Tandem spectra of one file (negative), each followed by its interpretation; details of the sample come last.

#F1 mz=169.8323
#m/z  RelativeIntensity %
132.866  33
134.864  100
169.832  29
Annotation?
Reads as inorganic or metal-containing ion. A better scan would help confirm this. (p = 0.78). tR 0.6 min. CE 30.

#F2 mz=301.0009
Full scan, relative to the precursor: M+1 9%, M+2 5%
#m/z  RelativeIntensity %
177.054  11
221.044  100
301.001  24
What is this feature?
Ion C11H9O8S-, likely [M-H]- of C11H10O8S; structure open. (p = 0.86). tR 0.9 min. CE 30.
Peak assignments: 301.001: precursor; 221.044: C11H9O5- (SO3 lost); 177.054: C10H9O3-

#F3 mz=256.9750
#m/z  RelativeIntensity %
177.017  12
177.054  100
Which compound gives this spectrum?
The ion is C9H5O7S-. A better scan would help confirm this. Some main peaks are unassigned, so the spectrum may be mixed. The spectrum may be mixed. tR 0.9 min. CE 30.

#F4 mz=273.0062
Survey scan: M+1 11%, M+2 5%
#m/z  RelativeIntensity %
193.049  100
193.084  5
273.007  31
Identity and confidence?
Ion C10H9O7S-, likely [M-H]- of C10H10O7S; structure open. (p = 0.74). tR 0.9 min. CE 30.
Peak assignments: 273.007: precursor; 193.049: C10H9O4- (SO3 lost)

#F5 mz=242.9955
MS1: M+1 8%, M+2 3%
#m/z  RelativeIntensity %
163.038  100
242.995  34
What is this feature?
Ion C9H7O6S-, likely [M-H]- of C9H8O6S; structure open. A better scan would help confirm this. (p = 0.83). tR 0.9 min. CE 30.
Peak assignments: 242.995: precursor; 163.038: C9H7O3- (SO3 lost)

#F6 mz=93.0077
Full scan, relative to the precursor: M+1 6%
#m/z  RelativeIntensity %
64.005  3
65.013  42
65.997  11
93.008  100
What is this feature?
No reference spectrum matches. No confident formula. Precursor loses HCN to 65.997, CO to 65.013. tR 1.0 min. CE 30.

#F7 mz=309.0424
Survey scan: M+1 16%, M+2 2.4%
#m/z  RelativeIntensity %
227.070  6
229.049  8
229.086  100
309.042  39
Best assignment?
Ion C14H13O6S-, likely [M-H]- of C14H14O6S; structure open. (p = 0.74). tR 1.0 min. CE 30.
Peak assignments: 309.042: precursor; 229.086: C14H13O3- (SO3 lost); 229.049: C13H9O4- (CH4O2S lost); 227.070: C14H11O3- (H2O3S lost)

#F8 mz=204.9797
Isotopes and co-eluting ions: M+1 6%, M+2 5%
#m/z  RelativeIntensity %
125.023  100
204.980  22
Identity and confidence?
Ion C6H5O6S-, likely [M-H]- of C6H6O6S; structure open. Class: Organic sulfuric acids and derivatives. A better scan would help confirm this. (p = 0.93). tR 1.0 min. CE 30.
Candidates for C6H6O6S [M-H]-, with the chance of each: Pyrogallol-2-O-sulfate, O=S(=O)(O)Oc1c(O)cccc1O 0.06; 4-hydroxycatechol sulfate, O=S(=O)(O)Oc1cc(O)ccc1O 0.06; Pyrogallol-1-O-sulphate, O=S(=O)(O)Oc1cccc(O)c1O 0.04; (3,4-dihydroxyphenyl) hydrogen sulfate, O=S(=O)(O)Oc1ccc(O)c(O)c1 (in silico) 0.03; something else 0.81
Peak assignments: 204.980: precursor; 125.023: C6H5O3- (SO3 lost)

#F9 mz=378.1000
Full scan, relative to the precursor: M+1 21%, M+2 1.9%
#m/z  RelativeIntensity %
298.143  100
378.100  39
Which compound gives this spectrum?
Ion C18H20NO6S-, likely [M-H]- of C18H21NO6S; structure open. A better scan would help confirm this. (p = 0.90). tR 1.0 min. CE 30.
Peak assignments: 378.100: precursor; 298.143: C18H20NO3- (SO3 lost)

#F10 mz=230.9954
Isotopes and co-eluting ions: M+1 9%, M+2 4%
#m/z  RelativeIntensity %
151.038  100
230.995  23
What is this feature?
Ion C8H7O6S-, likely [M-H]- of C8H8O6S; structure open. A better scan would help confirm this. (p = 0.82). tR 1.0 min. CE 30.
Candidates for C8H8O6S [M-H]-, with the chance of each: [(E)-2-(3,4-dihydroxyphenyl)ethenyl] hydrogen sulfate, O=S(=O)(O)OC=Cc1ccc(O)c(O)c1 0.10; 2-(2,3-dihydroxyphenyl)ethenyl hydrogen sulfate, O=S(=O)(O)OC=Cc1cccc(O)c1O 0.06; 2,4-Dihydroxyacetophenone 5-sulfate, CC(=O)c1ccc(O)cc1OS(=O)(=O)O 0.04; something else 0.80
Peak assignments: 230.995: precursor; 151.038: C8H7O3- (SO3 lost)

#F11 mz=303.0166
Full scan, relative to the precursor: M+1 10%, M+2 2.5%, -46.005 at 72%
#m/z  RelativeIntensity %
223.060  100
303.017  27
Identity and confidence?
Ion formula probably C11H11O8S-. (p = 0.76). tR 1.0 min. CE 30.
Peak assignments: 303.017: precursor; 223.060: C11H11O5- (SO3 lost)

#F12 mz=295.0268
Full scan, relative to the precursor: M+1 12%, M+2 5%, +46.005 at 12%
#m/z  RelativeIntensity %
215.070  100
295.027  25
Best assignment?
Ion C13H11O6S-, likely [M-H]- of C13H12O6S; structure open. (p = 0.84). tR 1.0 min. CE 30.
Peak assignments: 295.027: precursor; 215.070: C13H11O3- (SO3 lost)

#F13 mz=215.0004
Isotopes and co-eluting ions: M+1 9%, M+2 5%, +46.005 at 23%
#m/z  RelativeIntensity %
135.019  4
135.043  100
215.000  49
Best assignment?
Ion formula probably C8H7O5S-. (p = 0.50). tR 1.1 min. CE 30.
Candidates for C8H8O5S [M-H]-, with the chance of each: 4-acetylphenyl hydrogen sulfate, CC(=O)c1ccc(OS(=O)(=O)O)cc1 0.12; 3-acetylphenol sulfate, CC(=O)c1cccc(OS(=O)(=O)O)c1 0.03; something else 0.85
Peak assignments: 215.000: precursor; 135.043: C8H7O2- (SO3 lost)

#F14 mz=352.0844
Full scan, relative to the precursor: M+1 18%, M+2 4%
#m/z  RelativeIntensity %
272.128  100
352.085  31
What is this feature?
Ion C16H18NO6S-, likely [M-H]- of C16H19NO6S; structure open. A better scan would help confirm this. (p = 0.90). tR 1.1 min. CE 30.
Peak assignments: 352.085: precursor; 272.128: C16H18NO3- (SO3 lost)

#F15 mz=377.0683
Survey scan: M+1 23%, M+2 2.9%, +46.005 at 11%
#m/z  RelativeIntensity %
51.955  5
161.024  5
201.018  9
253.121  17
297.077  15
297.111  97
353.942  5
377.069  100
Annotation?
Ion C18H17O7S-, likely [M-H]- of C18H18O7S; structure open. (p = 0.73). tR 1.1 min. CE 30.
Peak assignments: 377.069: precursor; 297.111: C18H17O4- (SO3 lost); 253.121: C17H17O2-; 161.024: C9H5O3-

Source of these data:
Species: Homo sapiens
MS platform: Thermo Q Exactive Plus Orbitrap
Material: jejunum lumen supernatant
Time: time point 13
Method: HILIC, negative mode
Sample: factor: Time point 13
Project: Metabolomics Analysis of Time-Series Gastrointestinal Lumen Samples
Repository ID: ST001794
